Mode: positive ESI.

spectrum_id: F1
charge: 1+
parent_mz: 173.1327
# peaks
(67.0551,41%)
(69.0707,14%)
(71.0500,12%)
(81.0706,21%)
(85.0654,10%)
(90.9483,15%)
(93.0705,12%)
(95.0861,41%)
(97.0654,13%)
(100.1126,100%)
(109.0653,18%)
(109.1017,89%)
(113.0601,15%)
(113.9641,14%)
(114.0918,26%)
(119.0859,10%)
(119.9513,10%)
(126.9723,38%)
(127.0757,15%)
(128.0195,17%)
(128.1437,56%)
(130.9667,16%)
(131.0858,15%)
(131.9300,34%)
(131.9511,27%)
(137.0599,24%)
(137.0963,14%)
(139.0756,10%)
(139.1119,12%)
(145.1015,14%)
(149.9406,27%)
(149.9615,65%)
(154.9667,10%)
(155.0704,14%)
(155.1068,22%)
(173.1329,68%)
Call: Low-mass fragments fit 145.1015 C11H13+, 131.0858 C10H11+, 119.0859 C9H11+, 95.0861 C7H11+, 93.0705 C7H9+, 81.0706 C6H9+, 69.0707 C5H9+, 67.0551 C5H7+. No formula scored well. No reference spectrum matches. tR 0.8 min.

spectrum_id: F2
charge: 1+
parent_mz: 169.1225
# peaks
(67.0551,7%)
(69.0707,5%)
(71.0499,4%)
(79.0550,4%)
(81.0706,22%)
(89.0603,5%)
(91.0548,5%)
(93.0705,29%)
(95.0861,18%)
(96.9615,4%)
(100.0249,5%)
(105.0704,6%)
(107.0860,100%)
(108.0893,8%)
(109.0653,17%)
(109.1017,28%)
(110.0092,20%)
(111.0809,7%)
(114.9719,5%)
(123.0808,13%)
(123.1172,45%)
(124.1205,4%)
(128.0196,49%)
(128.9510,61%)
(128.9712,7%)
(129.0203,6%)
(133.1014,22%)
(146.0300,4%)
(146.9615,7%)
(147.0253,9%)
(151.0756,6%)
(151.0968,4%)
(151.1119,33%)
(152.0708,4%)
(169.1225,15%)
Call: Low-mass fragments fit 123.1172 C9H15+, 123.0808 C8H11O+, 111.0809 C7H11O+, 109.1017 C8H13+, 109.0653 C7H9O+, 107.0860 C8H11+, 95.0861 C7H11+, 93.0705 C7H9+, 89.0603 C4H9O2+, 81.0706 C6H9+, 67.0551 C5H7+. No formula scored well. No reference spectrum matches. tR 0.9 min.

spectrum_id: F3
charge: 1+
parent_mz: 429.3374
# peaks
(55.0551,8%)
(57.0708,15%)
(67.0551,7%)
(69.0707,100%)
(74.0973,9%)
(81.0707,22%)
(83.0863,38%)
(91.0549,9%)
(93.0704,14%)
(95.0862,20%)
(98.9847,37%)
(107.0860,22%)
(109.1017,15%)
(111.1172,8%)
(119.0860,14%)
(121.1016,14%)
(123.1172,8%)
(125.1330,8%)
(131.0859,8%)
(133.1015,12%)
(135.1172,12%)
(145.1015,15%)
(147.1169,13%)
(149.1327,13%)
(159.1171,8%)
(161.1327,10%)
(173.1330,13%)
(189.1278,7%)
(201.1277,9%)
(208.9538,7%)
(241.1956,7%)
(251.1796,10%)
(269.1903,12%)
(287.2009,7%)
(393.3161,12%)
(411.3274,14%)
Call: Low-mass fragments fit 161.1327 C12H17+, 159.1171 C12H15+, 147.1169 C11H15+, 145.1015 C11H13+, 133.1015 C10H13+, 131.0859 C10H11+, 125.1330 C9H17+, 123.1172 C9H15+, 121.1016 C9H13+, 119.0860 C9H11+, 111.1172 C8H15+, 109.1017 C8H13+, 107.0860 C8H11+, 95.0862 C7H11+, 93.0704 C7H9+, 91.0549 C7H7+, 83.0863 C6H11+, 81.0707 C6H9+, 74.0973 C4H12N+, 69.0707 C5H9+, 67.0551 C5H7+, 57.0708 C4H9+, 55.0551 C4H7+. No formula scored well. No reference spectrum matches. tR 0.9 min.

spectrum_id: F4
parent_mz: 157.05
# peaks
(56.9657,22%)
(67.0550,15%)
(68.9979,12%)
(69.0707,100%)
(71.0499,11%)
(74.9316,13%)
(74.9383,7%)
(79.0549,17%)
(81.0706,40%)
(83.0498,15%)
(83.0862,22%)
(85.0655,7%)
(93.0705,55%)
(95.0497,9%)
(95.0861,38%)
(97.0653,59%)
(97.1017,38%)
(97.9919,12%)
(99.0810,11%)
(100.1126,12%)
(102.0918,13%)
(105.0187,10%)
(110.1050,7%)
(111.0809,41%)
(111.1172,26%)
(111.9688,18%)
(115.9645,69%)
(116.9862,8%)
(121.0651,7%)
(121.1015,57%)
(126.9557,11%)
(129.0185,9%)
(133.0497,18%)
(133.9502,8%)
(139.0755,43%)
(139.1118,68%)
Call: Low-mass fragments fit 105.0187 C3H5O4+, 97.0653 C6H9O+, 95.0497 C6H7O+, 85.0655 C5H9O+, 83.0498 C5H7O+, 81.0706 C6H9+, 79.0549 C6H7+, 71.0499 C4H7O+, 69.0707 C5H9+, 67.0550 C5H7+. No formula scored well. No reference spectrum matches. tR 0.9 min.

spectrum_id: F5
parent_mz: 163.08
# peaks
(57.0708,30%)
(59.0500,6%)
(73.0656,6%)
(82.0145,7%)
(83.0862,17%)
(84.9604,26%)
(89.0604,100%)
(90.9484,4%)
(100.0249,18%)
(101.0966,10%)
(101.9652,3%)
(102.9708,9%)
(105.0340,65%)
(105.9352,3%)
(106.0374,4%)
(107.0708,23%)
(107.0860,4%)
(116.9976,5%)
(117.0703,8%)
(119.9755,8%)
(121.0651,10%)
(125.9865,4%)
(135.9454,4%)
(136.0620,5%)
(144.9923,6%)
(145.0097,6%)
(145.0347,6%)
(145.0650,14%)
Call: Low-mass fragments fit 101.0966 C6H13O+, 89.0604 C4H9O2+, 83.0862 C6H11+, 73.0656 C4H9O+, 59.0500 C3H7O+, 57.0708 C4H9+. Commonly read as 89.0604 (polyethylene glycol unit), though other structures fit. No formula scored well. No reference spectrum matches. tR 0.8 min.

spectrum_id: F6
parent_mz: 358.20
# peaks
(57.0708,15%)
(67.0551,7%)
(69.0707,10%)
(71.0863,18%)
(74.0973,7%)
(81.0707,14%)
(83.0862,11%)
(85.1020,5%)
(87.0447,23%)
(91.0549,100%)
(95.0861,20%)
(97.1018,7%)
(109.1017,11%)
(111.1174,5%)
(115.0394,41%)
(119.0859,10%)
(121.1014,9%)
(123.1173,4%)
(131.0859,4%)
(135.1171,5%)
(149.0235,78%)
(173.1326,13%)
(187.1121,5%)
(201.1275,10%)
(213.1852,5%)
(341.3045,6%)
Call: Low-mass fragments fit 121.1014 C9H13+, 119.0859 C9H11+, 115.0394 C5H7O3+, 109.1017 C8H13+, 97.1018 C7H13+, 95.0861 C7H11+, 91.0549 C7H7+, 87.0447 C4H7O2+, 85.1020 C6H13+, 83.0862 C6H11+, 81.0707 C6H9+, 74.0973 C4H12N+, 71.0863 C5H11+, 69.0707 C5H9+, 67.0551 C5H7+, 57.0708 C4H9+. Commonly read as 91.0549 (benzyl or tropylium), though other structures fit. No formula scored well. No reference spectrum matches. tR 0.8 min.

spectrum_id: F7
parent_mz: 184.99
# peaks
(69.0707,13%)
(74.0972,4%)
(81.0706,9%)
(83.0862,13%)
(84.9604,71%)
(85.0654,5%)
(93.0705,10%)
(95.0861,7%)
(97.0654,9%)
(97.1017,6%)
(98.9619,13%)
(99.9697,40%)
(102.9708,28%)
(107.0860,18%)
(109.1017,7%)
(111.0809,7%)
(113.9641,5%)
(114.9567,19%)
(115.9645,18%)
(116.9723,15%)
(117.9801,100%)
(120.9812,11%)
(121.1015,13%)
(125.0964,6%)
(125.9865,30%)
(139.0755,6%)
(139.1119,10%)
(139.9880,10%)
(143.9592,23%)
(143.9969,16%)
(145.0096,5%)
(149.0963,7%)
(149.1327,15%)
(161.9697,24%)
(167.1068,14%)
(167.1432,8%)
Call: No formula scored well. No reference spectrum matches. tR 0.9 min.

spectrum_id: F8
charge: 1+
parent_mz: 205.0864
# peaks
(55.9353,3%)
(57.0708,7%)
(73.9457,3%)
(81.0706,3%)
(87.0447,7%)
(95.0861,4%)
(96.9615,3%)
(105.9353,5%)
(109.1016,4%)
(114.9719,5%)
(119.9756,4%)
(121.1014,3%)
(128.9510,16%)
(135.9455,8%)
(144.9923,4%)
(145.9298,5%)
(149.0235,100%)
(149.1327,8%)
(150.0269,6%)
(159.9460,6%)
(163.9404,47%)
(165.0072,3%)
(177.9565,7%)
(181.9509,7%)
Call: Low-mass fragments fit 87.0447 C4H7O2+, 57.0708 C4H9+. No formula scored well. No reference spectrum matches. tR 0.7 min.

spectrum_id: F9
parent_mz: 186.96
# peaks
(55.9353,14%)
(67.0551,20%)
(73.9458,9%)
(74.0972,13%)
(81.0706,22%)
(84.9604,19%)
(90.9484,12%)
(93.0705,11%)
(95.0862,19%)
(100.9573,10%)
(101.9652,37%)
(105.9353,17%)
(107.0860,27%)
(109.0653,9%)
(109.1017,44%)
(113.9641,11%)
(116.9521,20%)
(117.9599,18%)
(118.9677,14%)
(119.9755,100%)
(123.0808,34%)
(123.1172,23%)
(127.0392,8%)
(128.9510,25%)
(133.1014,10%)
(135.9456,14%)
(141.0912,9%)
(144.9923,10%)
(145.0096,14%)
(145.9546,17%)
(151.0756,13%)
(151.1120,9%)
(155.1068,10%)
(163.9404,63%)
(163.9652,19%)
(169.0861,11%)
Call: Likely inorganic or metal-containing ion. This scan alone may not settle the call. Estimated probability 0.75. tR 0.9 min.

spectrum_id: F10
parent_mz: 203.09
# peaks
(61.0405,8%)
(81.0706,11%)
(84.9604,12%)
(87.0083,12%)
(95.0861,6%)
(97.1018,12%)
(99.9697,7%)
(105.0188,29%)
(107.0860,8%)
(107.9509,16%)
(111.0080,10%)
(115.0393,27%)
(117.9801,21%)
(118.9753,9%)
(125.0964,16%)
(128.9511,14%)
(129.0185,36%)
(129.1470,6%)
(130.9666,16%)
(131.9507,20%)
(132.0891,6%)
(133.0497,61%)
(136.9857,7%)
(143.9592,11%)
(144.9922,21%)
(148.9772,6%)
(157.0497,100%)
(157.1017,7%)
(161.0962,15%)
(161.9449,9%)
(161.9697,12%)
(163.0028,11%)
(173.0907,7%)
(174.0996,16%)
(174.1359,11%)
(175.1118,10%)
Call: Low-mass fragments fit 157.1017 C12H13+, 125.0964 C8H13O+, 115.0393 C5H7O3+, 105.0188 C3H5O4+, 95.0861 C7H11+. No formula scored well. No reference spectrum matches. tR 0.8 min.

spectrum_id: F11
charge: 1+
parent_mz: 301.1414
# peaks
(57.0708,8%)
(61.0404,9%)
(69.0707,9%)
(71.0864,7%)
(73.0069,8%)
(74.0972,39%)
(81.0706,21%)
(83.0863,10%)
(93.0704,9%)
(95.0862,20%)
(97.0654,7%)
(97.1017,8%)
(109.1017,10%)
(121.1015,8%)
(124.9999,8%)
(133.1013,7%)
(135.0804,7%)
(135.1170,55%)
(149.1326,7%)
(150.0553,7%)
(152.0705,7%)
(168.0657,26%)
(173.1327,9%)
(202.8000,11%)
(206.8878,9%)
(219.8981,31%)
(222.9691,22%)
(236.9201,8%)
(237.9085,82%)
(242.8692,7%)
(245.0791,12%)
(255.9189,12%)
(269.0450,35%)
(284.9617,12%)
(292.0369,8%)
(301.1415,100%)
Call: Low-mass fragments fit 133.1013 C10H13+, 121.1015 C9H13+, 109.1017 C8H13+, 97.1017 C7H13+, 97.0654 C6H9O+, 95.0862 C7H11+, 93.0704 C7H9+, 83.0863 C6H11+, 81.0706 C6H9+, 74.0972 C4H12N+, 71.0864 C5H11+, 69.0707 C5H9+, 57.0708 C4H9+. No formula scored well. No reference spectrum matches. tR 0.9 min.

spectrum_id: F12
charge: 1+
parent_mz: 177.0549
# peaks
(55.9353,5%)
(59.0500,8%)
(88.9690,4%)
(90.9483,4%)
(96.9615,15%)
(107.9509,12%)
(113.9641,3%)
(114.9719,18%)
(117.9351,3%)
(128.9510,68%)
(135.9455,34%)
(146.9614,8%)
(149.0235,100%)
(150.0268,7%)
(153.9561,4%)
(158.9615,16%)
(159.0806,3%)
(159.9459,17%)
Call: Low-mass fragments fit 59.0500 C3H7O+. No formula scored well. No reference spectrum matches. tR 0.7 min.

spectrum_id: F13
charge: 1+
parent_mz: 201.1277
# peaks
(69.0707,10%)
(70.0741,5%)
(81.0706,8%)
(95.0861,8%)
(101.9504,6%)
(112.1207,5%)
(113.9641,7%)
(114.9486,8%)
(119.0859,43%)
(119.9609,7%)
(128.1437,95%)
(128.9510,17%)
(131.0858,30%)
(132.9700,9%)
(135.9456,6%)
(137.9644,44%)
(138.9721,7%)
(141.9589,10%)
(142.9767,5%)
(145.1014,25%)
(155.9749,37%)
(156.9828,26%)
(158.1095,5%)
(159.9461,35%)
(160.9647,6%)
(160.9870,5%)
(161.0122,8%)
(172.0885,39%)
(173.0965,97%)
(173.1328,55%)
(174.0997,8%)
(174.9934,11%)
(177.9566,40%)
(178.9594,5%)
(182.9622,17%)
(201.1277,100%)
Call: Low-mass fragments fit 145.1014 C11H13+, 131.0858 C10H11+, 128.1437 C8H18N+, 119.0859 C9H11+, 95.0861 C7H11+, 81.0706 C6H9+, 69.0707 C5H9+. No formula scored well. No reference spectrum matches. tR 0.7 min.

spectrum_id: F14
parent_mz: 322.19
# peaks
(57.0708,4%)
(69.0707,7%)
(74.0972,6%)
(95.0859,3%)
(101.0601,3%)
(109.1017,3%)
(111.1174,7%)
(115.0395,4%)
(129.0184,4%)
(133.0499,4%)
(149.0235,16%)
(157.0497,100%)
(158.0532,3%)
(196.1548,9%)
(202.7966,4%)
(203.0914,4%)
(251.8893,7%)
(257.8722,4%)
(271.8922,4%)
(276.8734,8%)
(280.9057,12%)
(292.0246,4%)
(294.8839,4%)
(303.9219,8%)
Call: Low-mass fragments fit 111.1174 C8H15+, 74.0972 C4H12N+, 69.0707 C5H9+. No formula scored well. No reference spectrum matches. tR 0.8 min.

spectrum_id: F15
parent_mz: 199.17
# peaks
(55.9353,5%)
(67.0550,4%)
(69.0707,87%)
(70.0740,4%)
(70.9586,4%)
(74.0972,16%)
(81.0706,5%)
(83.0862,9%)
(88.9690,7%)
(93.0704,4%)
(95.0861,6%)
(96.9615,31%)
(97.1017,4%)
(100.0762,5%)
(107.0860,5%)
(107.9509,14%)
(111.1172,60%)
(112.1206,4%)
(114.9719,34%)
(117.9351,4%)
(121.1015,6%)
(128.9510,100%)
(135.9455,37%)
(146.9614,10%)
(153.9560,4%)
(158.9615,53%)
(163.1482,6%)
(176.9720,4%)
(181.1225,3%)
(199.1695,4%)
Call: Low-mass fragments fit 111.1172 C8H15+, 95.0861 C7H11+, 83.0862 C6H11+, 81.0706 C6H9+, 69.0707 C5H9+. No formula scored well. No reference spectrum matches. tR 0.7 min.

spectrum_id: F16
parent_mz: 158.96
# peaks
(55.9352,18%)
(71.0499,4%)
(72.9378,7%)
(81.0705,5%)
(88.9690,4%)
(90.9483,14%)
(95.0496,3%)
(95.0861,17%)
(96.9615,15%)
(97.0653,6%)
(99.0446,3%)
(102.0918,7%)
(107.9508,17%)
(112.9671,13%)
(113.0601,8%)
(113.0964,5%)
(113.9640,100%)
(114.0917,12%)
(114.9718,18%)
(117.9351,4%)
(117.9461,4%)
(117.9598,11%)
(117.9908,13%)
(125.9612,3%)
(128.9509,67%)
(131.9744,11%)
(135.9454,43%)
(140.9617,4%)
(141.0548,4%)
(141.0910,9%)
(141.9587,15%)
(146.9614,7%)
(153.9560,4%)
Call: Likely inorganic or metal-containing ion. This scan alone may not settle the call. Estimated probability 0.78. tR 0.8 min.

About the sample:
Organism or sample type: Aspergillus aculeatus
Acquired on: Q Exactive
Title: FAC-MS A terreus
MassIVE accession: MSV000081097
